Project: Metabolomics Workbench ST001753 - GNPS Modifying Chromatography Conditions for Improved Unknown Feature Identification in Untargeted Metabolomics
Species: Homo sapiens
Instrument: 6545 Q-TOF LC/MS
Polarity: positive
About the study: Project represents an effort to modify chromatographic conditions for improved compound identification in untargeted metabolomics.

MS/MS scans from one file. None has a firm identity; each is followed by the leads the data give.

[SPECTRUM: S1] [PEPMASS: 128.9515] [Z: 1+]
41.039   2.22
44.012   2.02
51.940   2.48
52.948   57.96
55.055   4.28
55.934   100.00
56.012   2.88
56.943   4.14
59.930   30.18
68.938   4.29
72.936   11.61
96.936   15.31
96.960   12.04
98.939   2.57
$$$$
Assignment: Likely inorganic or metal-containing ion. (p = 0.80)

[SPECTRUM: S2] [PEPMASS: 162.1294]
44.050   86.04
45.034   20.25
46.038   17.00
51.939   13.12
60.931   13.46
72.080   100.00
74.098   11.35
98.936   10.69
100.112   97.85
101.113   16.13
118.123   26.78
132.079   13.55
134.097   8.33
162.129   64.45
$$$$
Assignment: Fragments with one fitting formula: 134.097 C9H12N+, 100.112 C6H14N+, 72.080 C4H10N+, 44.050 C2H6N+. No confident formula. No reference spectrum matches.

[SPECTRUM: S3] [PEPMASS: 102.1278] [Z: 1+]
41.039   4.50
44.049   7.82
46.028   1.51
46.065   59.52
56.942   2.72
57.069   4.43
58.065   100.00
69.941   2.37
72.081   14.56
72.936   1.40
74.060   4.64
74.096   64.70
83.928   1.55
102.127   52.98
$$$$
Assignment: [M+H]+ of C6H15N, probably Triethylamine, CCN(CC)CC. Likely class: Organonitrogen compounds. (p = 0.80).
Candidates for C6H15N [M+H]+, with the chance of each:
- Triethylamine, CCN(CC)CC, p=0.80
- not listed, p=0.20
Peak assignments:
- 41.039: C3H5+ loss of C3H11N
- 44.049: C2H6N+ loss of C4H10
- 46.065: C2H8N+ loss of C4H8
- 57.069: C4H9+ loss of C2H7N
- 58.065: C3H8N+ loss of C3H8
- 72.081: C4H10N+ loss of C2H6
- 74.096: C4H12N+ loss of C2H4
- 102.127: precursor

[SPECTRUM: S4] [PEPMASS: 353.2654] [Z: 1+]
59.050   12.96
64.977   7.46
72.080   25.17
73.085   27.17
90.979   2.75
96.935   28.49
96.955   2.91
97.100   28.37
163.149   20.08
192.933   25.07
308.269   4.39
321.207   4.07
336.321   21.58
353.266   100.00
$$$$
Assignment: Fragments with one fitting formula: 97.100 C7H13+, 72.080 C4H10N+. No confident formula. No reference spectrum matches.

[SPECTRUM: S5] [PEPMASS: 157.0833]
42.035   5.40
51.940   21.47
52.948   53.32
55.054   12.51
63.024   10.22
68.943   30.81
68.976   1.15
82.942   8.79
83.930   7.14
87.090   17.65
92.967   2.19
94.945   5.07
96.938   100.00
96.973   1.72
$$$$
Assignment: Likely inorganic or metal-containing ion. (p = 0.80)

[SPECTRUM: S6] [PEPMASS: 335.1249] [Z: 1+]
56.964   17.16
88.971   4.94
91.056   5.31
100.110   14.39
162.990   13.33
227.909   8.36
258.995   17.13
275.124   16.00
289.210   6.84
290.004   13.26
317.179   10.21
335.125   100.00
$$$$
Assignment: Best ion formula, uncertain: C19H20NaO4+.

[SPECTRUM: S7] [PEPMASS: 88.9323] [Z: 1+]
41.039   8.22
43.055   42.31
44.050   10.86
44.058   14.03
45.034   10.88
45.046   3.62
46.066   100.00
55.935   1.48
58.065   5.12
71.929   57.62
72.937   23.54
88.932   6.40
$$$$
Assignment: Likely iron adduct ion: FeHO2+. (p = 0.97)

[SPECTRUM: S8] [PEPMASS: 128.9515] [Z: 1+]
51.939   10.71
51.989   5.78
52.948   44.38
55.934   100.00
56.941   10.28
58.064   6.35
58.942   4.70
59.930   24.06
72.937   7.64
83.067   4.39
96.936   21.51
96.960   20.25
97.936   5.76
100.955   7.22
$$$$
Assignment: Likely inorganic or metal-containing ion. (p = 0.80)
